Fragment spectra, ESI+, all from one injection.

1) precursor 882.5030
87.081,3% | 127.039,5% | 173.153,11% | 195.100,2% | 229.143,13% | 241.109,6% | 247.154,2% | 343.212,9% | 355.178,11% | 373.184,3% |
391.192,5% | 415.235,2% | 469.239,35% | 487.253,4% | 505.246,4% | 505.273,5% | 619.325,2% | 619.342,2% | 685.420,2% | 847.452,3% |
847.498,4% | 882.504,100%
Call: Tentative composition C42H76NO18+. Estimated probability 0.67. Retention time: 8.3 min.
Annotated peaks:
882.504: C42H76NO18+ precursor
847.498: C42H73NO16+•
685.420: C36H61O12+
505.246: C20H41O14+
487.253: C24H39O10+
469.239: C31H33O4+
391.192: C25H27O4+
373.184: C18H29O8+
343.212: C18H31O6+
247.154: C12H23O5+
241.109: C12H17O5+
229.143: C12H21O4+
173.153: C10H21O2+
127.039: C6H7O3+
87.081: C5H11O+

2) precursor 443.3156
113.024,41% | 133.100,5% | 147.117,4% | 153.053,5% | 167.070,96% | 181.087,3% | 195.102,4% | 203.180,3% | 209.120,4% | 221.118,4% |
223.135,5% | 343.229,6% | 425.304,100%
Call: Mass differences fit H2O to 425.304. Small ions: 113.024 C5H5O3+. No confident formula. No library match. Retention time: 8.3 min.

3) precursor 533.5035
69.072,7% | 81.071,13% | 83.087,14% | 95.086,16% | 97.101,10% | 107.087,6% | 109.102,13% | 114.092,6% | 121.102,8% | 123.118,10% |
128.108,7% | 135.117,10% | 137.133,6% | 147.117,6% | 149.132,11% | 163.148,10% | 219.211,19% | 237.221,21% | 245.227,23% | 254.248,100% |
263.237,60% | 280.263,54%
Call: Formula candidates: C34H65N2O2+ 0.60. Under C34H65N2O2+: fragment formulas: 280.263 C18H34NO+, 263.237 C18H31O+, 254.248 C16H32NO+, 245.227 C18H29+, 237.221 C16H29O+, 219.211 C16H27+, 163.148 C12H19+, 149.132 C11H17+, 147.117 C11H15+, 137.133 C10H17+, 135.117 C10H15+, 128.108 C7H14NO+, 123.118 C9H15+, 121.102 C9H13+, 114.092 C6H12NO+, 109.102 C8H13+, 107.087 C8H11+, 97.101 C7H13+, 95.086 C7H11+, 83.087 C6H11+, 81.071 C6H9+. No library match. Retention time: 8.3 min.

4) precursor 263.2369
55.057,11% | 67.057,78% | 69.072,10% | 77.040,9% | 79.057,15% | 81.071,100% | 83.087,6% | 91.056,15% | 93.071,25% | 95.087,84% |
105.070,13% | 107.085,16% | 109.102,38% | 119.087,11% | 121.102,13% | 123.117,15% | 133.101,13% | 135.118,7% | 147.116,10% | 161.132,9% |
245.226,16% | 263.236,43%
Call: The ion is C18H31O+. Some main peaks are unassigned, so the spectrum may be mixed. Retention time: 8.3 min.

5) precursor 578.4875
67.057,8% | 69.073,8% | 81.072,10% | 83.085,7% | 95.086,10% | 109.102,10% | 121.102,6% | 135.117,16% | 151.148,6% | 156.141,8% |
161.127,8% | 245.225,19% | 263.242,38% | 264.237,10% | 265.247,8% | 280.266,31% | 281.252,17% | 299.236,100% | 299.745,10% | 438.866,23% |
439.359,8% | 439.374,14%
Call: Small ions: 135.117 C10H15+, 121.102 C9H13+, 109.102 C8H13+, 95.086 C7H11+, 83.085 C6H11+. No confident formula. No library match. Retention time: 8.3 min.

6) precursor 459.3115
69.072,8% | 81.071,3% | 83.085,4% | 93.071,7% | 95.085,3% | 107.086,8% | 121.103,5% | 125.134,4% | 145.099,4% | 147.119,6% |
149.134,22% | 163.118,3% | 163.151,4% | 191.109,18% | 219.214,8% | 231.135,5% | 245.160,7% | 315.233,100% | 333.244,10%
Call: C28H43O5+; most likely C28H42O5 as [M+H]+. No structure assigned. A better scan would help confirm this. Estimated probability 0.71. Retention time: 8.3 min.
Candidates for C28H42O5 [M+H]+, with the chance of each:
Chaxine B, CC(C)C(C)C=CC(C)C1CCC2C(=CC(=O)OC3(C)CCC(O)CC3=O)C(=O)CCC21C, p=0.15
not listed, p=0.85
Annotated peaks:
333.244: C21H33O3+
315.233: C21H31O2+
125.134: C9H17+
107.086: C8H11+
93.071: C7H9+

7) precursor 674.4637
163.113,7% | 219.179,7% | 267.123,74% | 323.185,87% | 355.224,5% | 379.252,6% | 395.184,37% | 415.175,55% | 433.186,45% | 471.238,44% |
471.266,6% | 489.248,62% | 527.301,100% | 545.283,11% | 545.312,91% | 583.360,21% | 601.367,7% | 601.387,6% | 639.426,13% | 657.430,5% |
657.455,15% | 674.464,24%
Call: The ion is C39H64NO8+. Class: Benzene and substituted derivatives. Estimated probability 0.94. Retention time: 8.3 min.
Annotated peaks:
674.464: C39H64NO8+ precursor
639.426: C39H59O7+ (H2O + NH3 lost)
545.312: C31H45O8+
489.248: C27H37O8+
433.186: C23H29O8+
323.185: C18H27O5+
267.123: C14H19O5+
163.113: C11H15O+

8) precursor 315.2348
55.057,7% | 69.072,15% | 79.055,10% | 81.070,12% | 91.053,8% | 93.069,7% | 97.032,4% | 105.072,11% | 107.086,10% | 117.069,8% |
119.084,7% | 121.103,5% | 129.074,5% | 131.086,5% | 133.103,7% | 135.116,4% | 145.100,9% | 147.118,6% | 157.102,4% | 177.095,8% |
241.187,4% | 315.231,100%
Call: Small ions: 157.102 C12H13+, 147.118 C11H15+, 133.103 C10H13+, 131.086 C10H11+, 107.086 C8H11+, 81.070 C6H9+, 79.055 C6H7+. No confident formula. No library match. Retention time: 8.3 min.

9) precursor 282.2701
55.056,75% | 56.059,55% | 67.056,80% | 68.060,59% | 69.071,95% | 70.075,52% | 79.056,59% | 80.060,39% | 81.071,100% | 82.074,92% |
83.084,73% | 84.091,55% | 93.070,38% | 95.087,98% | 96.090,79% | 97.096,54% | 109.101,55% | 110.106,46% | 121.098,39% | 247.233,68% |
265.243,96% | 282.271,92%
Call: Tentative composition C18H34NO+. The selected precursor is its M+2 isotope peak. Retention time: 8.4 min.

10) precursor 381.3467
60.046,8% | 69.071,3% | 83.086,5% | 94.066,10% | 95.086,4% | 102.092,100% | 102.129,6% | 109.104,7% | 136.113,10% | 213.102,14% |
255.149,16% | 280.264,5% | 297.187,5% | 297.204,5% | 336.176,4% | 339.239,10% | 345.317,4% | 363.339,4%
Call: Formula candidates: C23H45N2O2+ 0.83. If right, neutral C23H44N2O2, [M+H]+. Under C23H45N2O2+: peaks explained: 280.264 C18H34NO+, 136.113 C9H14N+, 102.092 C5H12NO+, 95.086 C7H11+, 94.066 C6H8N+, 83.086 C6H11+. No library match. Retention time: 8.4 min.

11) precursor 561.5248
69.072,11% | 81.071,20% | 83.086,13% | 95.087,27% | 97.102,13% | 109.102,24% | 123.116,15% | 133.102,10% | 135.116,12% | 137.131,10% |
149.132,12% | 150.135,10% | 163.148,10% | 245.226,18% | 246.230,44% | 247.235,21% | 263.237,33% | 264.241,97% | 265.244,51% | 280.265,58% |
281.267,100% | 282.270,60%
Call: Possibly a dimer of the ion at 281.267. Small ions: 163.148 C12H19+, 133.102 C10H13+, 109.102 C8H13+, 97.102 C7H13+, 95.087 C7H11+, 83.086 C6H11+, 81.071 C6H9+. No confident formula. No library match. Retention time: 8.4 min.

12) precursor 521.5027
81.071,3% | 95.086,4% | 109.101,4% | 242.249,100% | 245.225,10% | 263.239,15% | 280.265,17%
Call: Formula candidates: C33H65N2O2+ 0.50. Under C33H65N2O2+: peaks explained: 280.265 C18H34NO+, 263.239 C18H31O+, 245.225 C18H29+, 242.249 C15H32NO+, 95.086 C7H11+. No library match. Retention time: 8.4 min.

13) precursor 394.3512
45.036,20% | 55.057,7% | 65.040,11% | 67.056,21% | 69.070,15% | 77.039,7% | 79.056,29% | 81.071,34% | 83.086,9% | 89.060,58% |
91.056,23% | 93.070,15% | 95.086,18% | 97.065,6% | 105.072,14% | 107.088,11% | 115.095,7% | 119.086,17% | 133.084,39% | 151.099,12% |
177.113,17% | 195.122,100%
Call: C21H48NO5+; most likely C21H44O5 as [M+NH4]+. No structure assigned. Class: Organooxygen compounds. A better scan would help confirm this. Estimated probability 0.90. Retention time: 8.4 min.
Candidates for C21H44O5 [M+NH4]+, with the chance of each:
2-[2-[2-(2-tridecoxyethoxy)ethoxy]ethoxy]ethanol, CCCCCCCCCCCCCOCCOCCOCCOCCO, p=0.12
2-[2-[2-(2-tridecan-7-yloxyethoxy)ethoxy]ethoxy]ethanol, CCCCCCC(CCCCCC)OCCOCCOCCOCCO, p=0.06
CCCCCCCCCCCC(C)OCCOCCOCCOCCO (in silico), p=0.04
not listed, p=0.78
Annotated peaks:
195.122: C8H19O5+
119.086: C9H11+
97.065: C6H9O+
95.086: C7H11+
93.070: C7H9+
83.086: C6H11+
81.071: C6H9+
77.039: C6H5+
69.070: C5H9+

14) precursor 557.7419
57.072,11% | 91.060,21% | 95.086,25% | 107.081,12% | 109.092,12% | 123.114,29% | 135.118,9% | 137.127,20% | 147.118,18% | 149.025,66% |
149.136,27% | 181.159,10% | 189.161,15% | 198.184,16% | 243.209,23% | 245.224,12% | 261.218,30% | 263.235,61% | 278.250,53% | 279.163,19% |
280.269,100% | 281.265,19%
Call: Small ions: 135.118 C10H15+, 107.081 C3H11N2O2+, 95.086 C7H11+. No confident formula. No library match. Retention time: 8.4 min.

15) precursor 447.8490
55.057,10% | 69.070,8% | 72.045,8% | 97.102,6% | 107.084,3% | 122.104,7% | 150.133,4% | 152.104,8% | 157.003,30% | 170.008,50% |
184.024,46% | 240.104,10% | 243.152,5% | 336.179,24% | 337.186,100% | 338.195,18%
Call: Small ions: 97.102 C7H13+, 72.045 C3H6NO+, 69.070 C5H9+. No confident formula. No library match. Retention time: 8.4 min.

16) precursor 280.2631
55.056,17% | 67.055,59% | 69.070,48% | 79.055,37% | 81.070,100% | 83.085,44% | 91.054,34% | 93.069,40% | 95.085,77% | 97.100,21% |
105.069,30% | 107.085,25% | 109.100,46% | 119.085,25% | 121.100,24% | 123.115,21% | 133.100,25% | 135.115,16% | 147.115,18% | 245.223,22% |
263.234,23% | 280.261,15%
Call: The ion is C18H34NO+. Class: Fatty Acyls. Estimated probability 1.00. Retention time: 8.4 min.
Annotated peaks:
280.261: C18H34NO+ precursor
119.085: C9H11+
109.100: C8H13+
107.085: C8H11+
105.069: C8H9+
97.100: C7H13+
95.085: C7H11+
93.069: C7H9+
91.054: C7H7+
83.085: C6H11+
81.070: C6H9+
79.055: C6H7+
69.070: C5H9+
67.055: C5H7+

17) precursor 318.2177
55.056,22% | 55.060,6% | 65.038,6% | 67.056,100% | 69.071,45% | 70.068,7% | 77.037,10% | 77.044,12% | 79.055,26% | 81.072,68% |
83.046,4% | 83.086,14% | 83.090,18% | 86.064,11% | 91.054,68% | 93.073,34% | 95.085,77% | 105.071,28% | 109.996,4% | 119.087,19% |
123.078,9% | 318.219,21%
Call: Tentative composition C18H33KNO+. Another ion of the same compound would help confirm this. Estimated probability 0.57. Retention time: 8.4 min.
Annotated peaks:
318.219: C18H33KNO+ precursor
119.087: C9H11+
105.071: C8H9+
95.085: C7H11+
91.054: C7H7+
83.086: C6H11+
79.055: C6H7+
77.037: C6H5+
69.071: C5H9+
65.038: C5H5+

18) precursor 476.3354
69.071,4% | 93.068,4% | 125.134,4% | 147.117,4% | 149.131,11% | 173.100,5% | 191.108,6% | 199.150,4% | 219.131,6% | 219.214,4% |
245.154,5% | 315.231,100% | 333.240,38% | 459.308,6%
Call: [M+NH4]+ of C28H42O5; a weak lead is Chaxine B, CC(C)C(C)C=CC(C)C1CCC2C(=CC(=O)OC3(C)CCC(O)CC3=O)C(=O)CCC21C or something close to it. Estimated probability 0.51. Retention time: 8.4 min.
Candidates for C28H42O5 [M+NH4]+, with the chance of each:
Chaxine B, CC(C)C(C)C=CC(C)C1CCC2C(=CC(=O)OC3(C)CCC(O)CC3=O)C(=O)CCC21C, p=0.41
CC(C)C(C)C=CC(C)C1CCC2C(=CC(=O)OC3CCC(C)(O)C(=O)C3)C(=O)CCC21C, p=0.06
not listed, p=0.53
Annotated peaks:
459.308: C28H43O5+ (NH3 lost)
333.240: C21H33O3+
315.231: C21H31O2+
245.154: C16H21O2+
191.108: C12H15O2+
147.117: C11H15+

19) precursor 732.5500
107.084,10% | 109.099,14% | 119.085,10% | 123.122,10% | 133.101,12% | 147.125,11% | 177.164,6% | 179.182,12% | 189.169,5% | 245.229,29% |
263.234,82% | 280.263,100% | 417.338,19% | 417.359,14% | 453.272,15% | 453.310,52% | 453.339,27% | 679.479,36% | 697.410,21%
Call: Small ions: 147.125 C5H15N4O+, 133.101 C10H13+. No confident formula. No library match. Retention time: 8.4 min.

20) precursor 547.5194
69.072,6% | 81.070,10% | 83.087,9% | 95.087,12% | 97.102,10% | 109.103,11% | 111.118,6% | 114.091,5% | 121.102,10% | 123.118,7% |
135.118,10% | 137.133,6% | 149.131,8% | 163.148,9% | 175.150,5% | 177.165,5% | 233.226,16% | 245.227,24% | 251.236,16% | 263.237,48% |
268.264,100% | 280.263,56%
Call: Formula candidates: C35H67N2O2+ 0.59. Under C35H67N2O2+: fragment formulas: 280.263 C18H34NO+, 268.264 C17H34NO+, 263.237 C18H31O+, 251.236 C17H31O+, 245.227 C18H29+, 233.226 C17H29+, 177.165 C13H21+, 175.150 C13H19+, 163.148 C12H19+, 149.131 C11H17+, 137.133 C10H17+, 135.118 C10H15+, 123.118 C9H15+, 121.102 C9H13+, 114.091 C6H12NO+, 111.118 C8H15+, 97.102 C7H13+, 95.087 C7H11+, 83.087 C6H11+, 81.070 C6H9+. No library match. Retention time: 8.5 min.

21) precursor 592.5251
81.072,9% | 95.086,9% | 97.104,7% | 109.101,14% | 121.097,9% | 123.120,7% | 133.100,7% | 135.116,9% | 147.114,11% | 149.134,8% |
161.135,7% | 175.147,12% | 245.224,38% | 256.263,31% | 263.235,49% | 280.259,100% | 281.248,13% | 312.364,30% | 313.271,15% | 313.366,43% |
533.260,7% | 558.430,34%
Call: Small ions: 149.134 C11H17+, 109.101 C8H13+, 95.086 C7H11+. No confident formula. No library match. Retention time: 8.5 min.

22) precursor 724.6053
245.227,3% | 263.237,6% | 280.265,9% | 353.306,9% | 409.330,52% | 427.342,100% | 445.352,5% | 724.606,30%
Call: Formula candidates: C43H82NO7+ 0.55. If right, neutral C43H81NO7, [M+H]+. Under C43H82NO7+: main product ions: 445.352 C25H49O6+, 427.342 C25H47O5+, 409.330 C25H45O4+, 353.306 C22H41O3+, 280.265 C18H34NO+, 263.237 C18H31O+. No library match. Retention time: 8.5 min.

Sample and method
Instrument: TripleTOF 5600
Method: positive mode, TripleTOF 5600
Run type: pooled QC
Project: Nitrogen deposition soil samples
